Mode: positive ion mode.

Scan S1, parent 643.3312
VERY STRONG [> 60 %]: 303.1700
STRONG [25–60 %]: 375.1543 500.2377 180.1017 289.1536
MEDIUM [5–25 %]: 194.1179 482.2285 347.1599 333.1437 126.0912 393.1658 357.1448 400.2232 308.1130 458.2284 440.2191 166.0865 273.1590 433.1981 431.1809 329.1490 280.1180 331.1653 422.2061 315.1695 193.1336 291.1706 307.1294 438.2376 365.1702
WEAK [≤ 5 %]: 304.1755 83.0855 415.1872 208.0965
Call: C33H47N4O9+; most likely C33H46N4O9 as [M+H]+. No structure assigned. Retention 4.4 min.
Peak formulas, by exact mass: m/z 126.0912 C7H12NO+ | m/z 166.0865 C9H12NO2+ | m/z 180.1017 C10H14NO2+ | m/z 193.1336 C11H17N2O+ | m/z 194.1179 C11H16NO2+ | m/z 273.1590 C16H21N2O2+ | m/z 280.1180 C14H18NO5+ | m/z 289.1536 C16H21N2O3+ | m/z 291.1706 C16H23N2O3+ | m/z 303.1700 C17H23N2O3+ | m/z 307.1294 C15H19N2O5+ | m/z 308.1130 C15H18NO6+ | m/z 315.1695 C18H23N2O3+ | m/z 329.1490 C18H21N2O4+ | m/z 331.1653 C18H23N2O4+ | m/z 333.1437 C17H21N2O5+ | m/z 347.1599 C18H23N2O5+ | m/z 357.1448 C19H21N2O5+ | m/z 365.1702 C18H25N2O6+ | m/z 375.1543 C19H23N2O6+ | m/z 393.1658 C19H25N2O7+ | m/z 400.2232 C22H30N3O4+ | m/z 422.2061 C24H28N3O4+ | m/z 431.1809 C22H27N2O7+ | m/z 433.1981 C22H29N2O7+ | m/z 438.2376 C25H32N3O4+ | m/z 458.2284 C24H32N3O6+ | m/z 482.2285 C26H32N3O6+ | m/z 500.2377 C26H34N3O7+

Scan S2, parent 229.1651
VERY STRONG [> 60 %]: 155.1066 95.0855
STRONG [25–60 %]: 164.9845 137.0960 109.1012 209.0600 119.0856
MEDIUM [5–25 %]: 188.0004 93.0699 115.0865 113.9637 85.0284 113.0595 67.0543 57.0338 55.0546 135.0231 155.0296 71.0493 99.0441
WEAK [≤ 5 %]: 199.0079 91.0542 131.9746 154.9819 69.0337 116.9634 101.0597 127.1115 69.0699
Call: The ion is C10H21N4O2+. A better scan would help confirm this. Retention 4.4 min.
Ranked candidates for C5H10N2O [2M+H]+: N-Nitrosopiperidine (NPIP), O=NN1CCCCC1 14% | 1,3-Dimethyl-2-imidazolidinone, CN1CCN(C)C1=O 5% | other 81%
Peak formulas, by exact mass: m/z 55.0546 C4H7+ | m/z 57.0338 C3H5O+ | m/z 67.0543 C5H7+ | m/z 69.0337 C4H5O+ | m/z 71.0493 C4H7O+ | m/z 85.0284 C4H5O2+ | m/z 91.0542 C7H7+ | m/z 93.0699 C7H9+ | m/z 95.0855 C7H11+ | m/z 99.0441 C5H7O2+ | m/z 109.1012 C8H13+ | m/z 113.0595 C6H9O2+ | m/z 115.0865 C5H11N2O+

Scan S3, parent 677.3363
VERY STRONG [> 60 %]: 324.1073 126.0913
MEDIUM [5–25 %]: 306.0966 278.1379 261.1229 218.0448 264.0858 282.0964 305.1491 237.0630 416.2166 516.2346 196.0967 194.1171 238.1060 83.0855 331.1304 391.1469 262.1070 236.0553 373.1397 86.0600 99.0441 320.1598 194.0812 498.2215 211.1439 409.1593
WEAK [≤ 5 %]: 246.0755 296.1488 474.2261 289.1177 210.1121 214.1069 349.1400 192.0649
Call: By mass alone: 126.0913 C7H12NO+, 99.0441 C5H7O2+, 86.0600 C4H8NO+, 83.0855 C6H11+. Formula: undetermined. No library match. Retention 4.4 min.

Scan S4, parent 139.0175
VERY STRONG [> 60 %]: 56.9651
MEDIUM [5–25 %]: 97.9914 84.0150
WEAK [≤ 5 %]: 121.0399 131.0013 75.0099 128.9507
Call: Probably not a sample metabolite as such: calcium adduct ion, CaC4H7N2O+. Retention 4.4 min.

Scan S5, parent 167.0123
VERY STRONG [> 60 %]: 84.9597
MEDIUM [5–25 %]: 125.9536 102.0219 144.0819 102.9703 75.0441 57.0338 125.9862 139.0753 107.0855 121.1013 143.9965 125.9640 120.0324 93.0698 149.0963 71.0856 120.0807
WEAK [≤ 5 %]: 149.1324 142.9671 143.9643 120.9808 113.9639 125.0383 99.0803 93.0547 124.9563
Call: Probably not a sample metabolite as such: calcium adduct ion, CaC5H7N2O2+. Retention 4.4 min.

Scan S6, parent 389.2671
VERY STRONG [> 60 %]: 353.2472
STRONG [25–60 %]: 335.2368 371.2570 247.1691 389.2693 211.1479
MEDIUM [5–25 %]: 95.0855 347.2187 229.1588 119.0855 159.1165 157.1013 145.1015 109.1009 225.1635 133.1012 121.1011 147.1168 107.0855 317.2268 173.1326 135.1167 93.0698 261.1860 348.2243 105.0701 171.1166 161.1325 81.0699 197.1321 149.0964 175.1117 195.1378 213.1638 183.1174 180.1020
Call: [M+H-2H2O]+ of C24H40O6; probably CC(CCC(=O)O)C1CCC2C3C(O)C(O)C4CC(O)CCC4(C)C3CC(O)C12C or a near isomer. Likely class: Steroids and steroid derivatives. Retention 4.4 min.
Ranked candidates: 3beta,7alpha,12alpha-Trihydroxychol-5-en-24-oic Acid, CC(CCC(=O)O)C1CCC2C3C(O)C=C4CC(O)CCC4(C)C3CC(O)C12C as [M+H-H2O]+ 11% | CC(CCC(=O)O)C1CCC2C3C(O)C(O)C4CC(O)CCC4(C)C3CC(O)C12C as [M+H-2H2O]+ 5% | CC(CCC(=O)O)C1CCC2C3C(=O)C(O)C4CC(O)CCC4(C)C3CCC12C as [M+H-H2O]+ 4% | other 80%
Peak formulas, by exact mass: m/z 81.0699 C6H9+ | m/z 93.0698 C7H9+ | m/z 95.0855 C7H11+ | m/z 105.0701 C8H9+ | m/z 107.0855 C8H11+ | m/z 109.1009 C8H13+ | m/z 119.0855 C9H11+ | m/z 121.1011 C9H13+ | m/z 133.1012 C10H13+ | m/z 135.1167 C10H15+ | m/z 145.1015 C11H13+ | m/z 147.1168 C11H15+ | m/z 149.0964 C10H13O+ | m/z 157.1013 C12H13+ | m/z 159.1165 C12H15+ | m/z 161.1325 C12H17+ | m/z 171.1166 C13H15+ | m/z 173.1326 C13H17+ | m/z 175.1117 C12H15O+ | m/z 183.1174 C14H15+ | m/z 195.1378 C12H19O2+ | m/z 197.1321 C15H17+ | m/z 211.1479 C16H19+ | m/z 213.1638 C16H21+ | m/z 225.1635 C17H21+ | m/z 229.1588 C16H21O+ | m/z 247.1691 C16H23O2+ | m/z 317.2268 C24H29+ | m/z 335.2368 C24H31O+ | m/z 353.2472 C24H33O2+ | m/z 371.2570 C24H35O3+ | m/z 389.2693 precursor

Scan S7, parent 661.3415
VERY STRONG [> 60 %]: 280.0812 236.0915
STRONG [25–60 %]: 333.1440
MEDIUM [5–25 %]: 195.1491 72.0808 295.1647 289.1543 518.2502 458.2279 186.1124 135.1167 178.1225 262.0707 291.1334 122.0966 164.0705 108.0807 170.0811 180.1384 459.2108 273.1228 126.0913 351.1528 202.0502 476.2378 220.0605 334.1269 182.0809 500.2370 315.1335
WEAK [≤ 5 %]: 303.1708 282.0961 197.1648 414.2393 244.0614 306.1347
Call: Tentative composition C33H49N4O10+. Another ion of the same compound would help confirm this. Retention 4.4 min.
Peak formulas, by exact mass: m/z 72.0808 C4H10N+ | m/z 108.0807 C7H10N+ | m/z 122.0966 C8H12N+ | m/z 126.0913 C7H12NO+ | m/z 135.1167 C10H15+ | m/z 164.0705 C9H10NO2+ | m/z 170.0811 C8H12NO3+ | m/z 178.1225 C11H16NO+ | m/z 180.1384 C11H18NO+ | m/z 182.0809 C9H12NO3+ | m/z 186.1124 C9H16NO3+ | m/z 195.1491 C11H19N2O+ | m/z 197.1648 C11H21N2O+ | m/z 202.0502 C11H8NO3+ | m/z 220.0605 C11H10NO4+ | m/z 236.0915 C12H14NO4+ | m/z 262.0707 C13H12NO5+ | m/z 273.1228 C15H17N2O3+ | m/z 280.0812 C13H14NO6+ | m/z 289.1543 C16H21N2O3+ | m/z 291.1334 C15H19N2O4+ | m/z 295.1647 C15H23N2O4+ | m/z 303.1708 C17H23N2O3+ | m/z 315.1335 C17H19N2O4+ | m/z 333.1440 C17H21N2O5+ | m/z 414.2393 C23H32N3O4+ | m/z 458.2279 C24H32N3O6+ | m/z 476.2378 C24H34N3O7+ | m/z 518.2502 C26H36N3O8+

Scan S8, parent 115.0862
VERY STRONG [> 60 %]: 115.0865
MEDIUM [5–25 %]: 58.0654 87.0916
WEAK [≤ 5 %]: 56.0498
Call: Tentatively 1,3-Dimethyl-2-imidazolidinone, CN1CCN(C)C1=O (C5H10N2O, [M+H]+). Retention 4.5 min.
Ranked candidates for C5H10N2O [M+H]+: 1,3-Dimethyl-2-imidazolidinone, CN1CCN(C)C1=O 68% | 1-methylpiperazin-2-one, CN1CCNCC1=O 7% | other 25%
Peak formulas, by exact mass: m/z 56.0498 C3H6N+ | m/z 58.0654 C3H8N+ | m/z 87.0916 C4H11N2+ | m/z 115.0865 precursor

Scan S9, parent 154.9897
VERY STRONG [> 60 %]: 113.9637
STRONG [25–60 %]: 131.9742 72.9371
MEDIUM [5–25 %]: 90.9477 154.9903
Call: Likely inorganic or metal-containing ion. Retention 4.5 min.

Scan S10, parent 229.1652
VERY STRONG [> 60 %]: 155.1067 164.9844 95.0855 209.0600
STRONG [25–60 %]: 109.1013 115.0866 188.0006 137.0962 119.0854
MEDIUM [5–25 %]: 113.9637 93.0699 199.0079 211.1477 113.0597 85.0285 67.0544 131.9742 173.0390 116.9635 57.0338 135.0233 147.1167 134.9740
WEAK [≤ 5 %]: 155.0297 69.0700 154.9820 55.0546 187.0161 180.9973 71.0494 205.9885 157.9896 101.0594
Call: The ion is C10H21N4O2+. A better scan would help confirm this. Retention 4.5 min.
Ranked candidates for C5H10N2O [2M+H]+: N-Nitrosopiperidine (NPIP), O=NN1CCCCC1 15% | 1,3-Dimethyl-2-imidazolidinone, CN1CCN(C)C1=O 6% | other 79%
Peak formulas, by exact mass: m/z 55.0546 C4H7+ | m/z 57.0338 C3H5O+ | m/z 67.0544 C5H7+ | m/z 69.0700 C5H9+ | m/z 85.0285 C4H5O2+ | m/z 93.0699 C7H9+ | m/z 95.0855 C7H11+ | m/z 109.1013 C8H13+ | m/z 113.0597 C6H9O2+ | m/z 115.0866 C5H11N2O+

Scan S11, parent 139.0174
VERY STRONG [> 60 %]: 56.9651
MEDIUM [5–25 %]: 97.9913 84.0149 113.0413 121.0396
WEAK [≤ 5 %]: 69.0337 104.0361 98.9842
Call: Probably not a sample metabolite as such: calcium adduct ion, CaC4H7N2O+. Retention 4.5 min.

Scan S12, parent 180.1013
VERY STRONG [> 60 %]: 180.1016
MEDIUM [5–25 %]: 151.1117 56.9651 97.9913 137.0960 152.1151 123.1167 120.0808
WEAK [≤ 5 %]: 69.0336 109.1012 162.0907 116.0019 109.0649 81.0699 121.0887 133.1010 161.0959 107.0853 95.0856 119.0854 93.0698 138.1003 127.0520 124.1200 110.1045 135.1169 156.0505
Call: Tentative composition C10H14NO2+. Retention 4.5 min.

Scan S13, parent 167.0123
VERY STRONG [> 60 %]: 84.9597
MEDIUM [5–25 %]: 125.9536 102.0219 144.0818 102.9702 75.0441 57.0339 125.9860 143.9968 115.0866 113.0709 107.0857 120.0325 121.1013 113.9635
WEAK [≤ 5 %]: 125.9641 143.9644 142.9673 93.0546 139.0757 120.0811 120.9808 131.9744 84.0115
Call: Probably not a sample metabolite as such: calcium adduct ion, CaC5H7N2O2+. Retention 4.5 min.

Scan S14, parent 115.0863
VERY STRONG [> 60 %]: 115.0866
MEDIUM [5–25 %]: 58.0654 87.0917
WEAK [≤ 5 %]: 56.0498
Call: Tentatively 1,3-Dimethyl-2-imidazolidinone, CN1CCN(C)C1=O (C5H10N2O, [M+H]+). Retention 4.6 min.
Ranked candidates for C5H10N2O [M+H]+: 1,3-Dimethyl-2-imidazolidinone, CN1CCN(C)C1=O 68% | 1-methylpiperazin-2-one, CN1CCNCC1=O 7% | other 25%
Peak formulas, by exact mass: m/z 56.0498 C3H6N+ | m/z 58.0654 C3H8N+ | m/z 87.0917 C4H11N2+ | m/z 115.0866 precursor

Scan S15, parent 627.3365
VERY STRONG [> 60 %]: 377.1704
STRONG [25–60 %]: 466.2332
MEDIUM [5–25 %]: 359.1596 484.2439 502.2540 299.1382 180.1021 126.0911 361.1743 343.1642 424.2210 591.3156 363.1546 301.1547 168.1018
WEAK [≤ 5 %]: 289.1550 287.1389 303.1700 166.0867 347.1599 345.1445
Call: Tentative composition C33H47N4O8+. Retention 4.6 min.
Peak formulas, by exact mass: m/z 126.0911 C7H12NO+ | m/z 168.1018 C9H14NO2+ | m/z 180.1021 C10H14NO2+ | m/z 287.1389 C16H19N2O3+ | m/z 289.1550 C16H21N2O3+ | m/z 299.1382 C17H19N2O3+ | m/z 301.1547 C17H21N2O3+ | m/z 303.1700 C17H23N2O3+ | m/z 343.1642 C19H23N2O4+ | m/z 359.1596 C19H23N2O5+ | m/z 363.1546 C18H23N2O6+ | m/z 377.1704 C19H25N2O6+ | m/z 466.2332 C26H32N3O5+ | m/z 484.2439 C26H34N3O6+ | m/z 502.2540 C26H36N3O7+

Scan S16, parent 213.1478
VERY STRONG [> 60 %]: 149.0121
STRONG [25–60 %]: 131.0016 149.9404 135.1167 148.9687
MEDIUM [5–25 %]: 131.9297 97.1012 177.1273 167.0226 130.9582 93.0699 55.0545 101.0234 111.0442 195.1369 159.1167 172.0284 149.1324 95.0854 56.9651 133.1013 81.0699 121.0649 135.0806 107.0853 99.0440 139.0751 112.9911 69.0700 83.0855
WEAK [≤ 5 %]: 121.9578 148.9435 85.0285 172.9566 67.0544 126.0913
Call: The ion is C12H21O3+. A better scan would help confirm this. Some main peaks are unassigned, so the spectrum may be mixed. Retention 4.6 min.

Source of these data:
Organism: Felis chaus
Mass spectrometer: Q Exactive
Study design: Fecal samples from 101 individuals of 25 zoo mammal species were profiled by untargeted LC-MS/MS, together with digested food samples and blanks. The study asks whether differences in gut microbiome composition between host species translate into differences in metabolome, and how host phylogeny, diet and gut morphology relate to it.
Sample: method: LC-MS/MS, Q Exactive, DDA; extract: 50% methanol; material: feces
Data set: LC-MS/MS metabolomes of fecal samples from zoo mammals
